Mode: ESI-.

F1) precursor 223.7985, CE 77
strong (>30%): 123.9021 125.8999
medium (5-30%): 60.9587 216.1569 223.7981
Likely inorganic or metal-containing ion. Elutes at 1.7 min.

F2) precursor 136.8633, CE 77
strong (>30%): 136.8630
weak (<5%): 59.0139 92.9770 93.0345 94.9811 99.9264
Likely inorganic or metal-containing ion. A better scan would help confirm this. Elutes at 1.7 min.

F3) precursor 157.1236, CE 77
strong (>30%): 59.0139 [C2H3O2- loss of C7H14] 157.1236 [C9H17O2- (precursor)]
medium (5-30%): 84.1104 112.9230 145.1358
Ion C9H17O2-, likely [M-H]- of C9H18O2; structure open. The spectrum may be mixed. Elutes at 1.7 min.
Possible structures for C9H18O2 [M-H]- (probability): 0.28 Heptyl acetate, CCCCCCCOC(C)=O; 0.72 not listed

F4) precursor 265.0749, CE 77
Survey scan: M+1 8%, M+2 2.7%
strong (>30%): 59.0139 [C2H3O2-] 96.9604 [HO4S-]
medium (5-30%): 79.9577 163.9080 180.8277
Tentative composition C10H17O6S-. A better scan would help confirm this. Elutes at 1.7 min.

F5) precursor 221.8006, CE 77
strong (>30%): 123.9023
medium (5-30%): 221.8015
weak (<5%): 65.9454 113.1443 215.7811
Likely inorganic or metal-containing ion. Elutes at 1.7 min.

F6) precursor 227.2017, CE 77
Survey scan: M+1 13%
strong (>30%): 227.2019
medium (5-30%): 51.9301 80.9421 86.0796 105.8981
Composition C14H27O2-; not identified further. Possibly formed in the source. Elutes at 1.7 min.

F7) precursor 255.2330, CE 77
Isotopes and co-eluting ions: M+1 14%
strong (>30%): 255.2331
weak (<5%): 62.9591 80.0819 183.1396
Composition C16H31O2-; not identified further. Possibly formed in the source. Elutes at 1.8 min.

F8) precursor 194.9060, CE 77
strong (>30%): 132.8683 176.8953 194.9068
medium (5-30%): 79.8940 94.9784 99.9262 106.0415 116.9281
Likely inorganic or metal-containing ion. Elutes at 1.8 min.

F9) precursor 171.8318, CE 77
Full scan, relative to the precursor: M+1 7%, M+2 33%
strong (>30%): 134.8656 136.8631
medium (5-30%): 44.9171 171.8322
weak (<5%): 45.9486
Likely inorganic or metal-containing ion. Elutes at 1.8 min.

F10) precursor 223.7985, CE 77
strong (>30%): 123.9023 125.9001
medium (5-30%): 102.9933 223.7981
Likely inorganic or metal-containing ion. A better scan would help confirm this. Elutes at 1.8 min.

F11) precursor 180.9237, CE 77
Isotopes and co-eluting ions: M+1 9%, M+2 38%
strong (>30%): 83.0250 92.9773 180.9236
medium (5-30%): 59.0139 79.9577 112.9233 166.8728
Not annotated. Elutes at 1.8 min.

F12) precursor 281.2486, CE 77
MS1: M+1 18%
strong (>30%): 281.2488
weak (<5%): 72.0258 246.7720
Composition C18H33O2-; not identified further. A better scan would help confirm this. Elutes at 1.8 min.

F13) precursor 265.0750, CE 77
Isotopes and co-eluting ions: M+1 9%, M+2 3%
strong (>30%): 59.0139 [C2H3O2-] 96.9603 [HO4S-]
medium (5-30%): 79.9573
Ion C10H17O6S-, likely [M-H]- of C10H18O6S; structure open. A better scan would help confirm this. Elutes at 1.8 min.

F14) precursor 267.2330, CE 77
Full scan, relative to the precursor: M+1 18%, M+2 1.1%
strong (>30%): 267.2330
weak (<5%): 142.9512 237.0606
Tentative composition C17H31O2-. A better scan would help confirm this. Elutes at 1.8 min.

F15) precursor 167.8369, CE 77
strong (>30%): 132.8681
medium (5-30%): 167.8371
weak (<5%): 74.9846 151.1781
Likely inorganic or metal-containing ion. Elutes at 1.8 min.

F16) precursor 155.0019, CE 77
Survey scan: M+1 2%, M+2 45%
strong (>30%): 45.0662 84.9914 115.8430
Tentative composition C3H7O5S-. A better scan would help confirm this. Some main peaks are unassigned, so the spectrum may be mixed. Elutes at 1.8 min.

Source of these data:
Organism: Escherichia coli
Mass spectrometer: Thermo Orbitrap Exploris 240
Material: bacterial cell pellet
Time: 2 h
Dose: 4x MIC
Strain: clinical isolate
Study: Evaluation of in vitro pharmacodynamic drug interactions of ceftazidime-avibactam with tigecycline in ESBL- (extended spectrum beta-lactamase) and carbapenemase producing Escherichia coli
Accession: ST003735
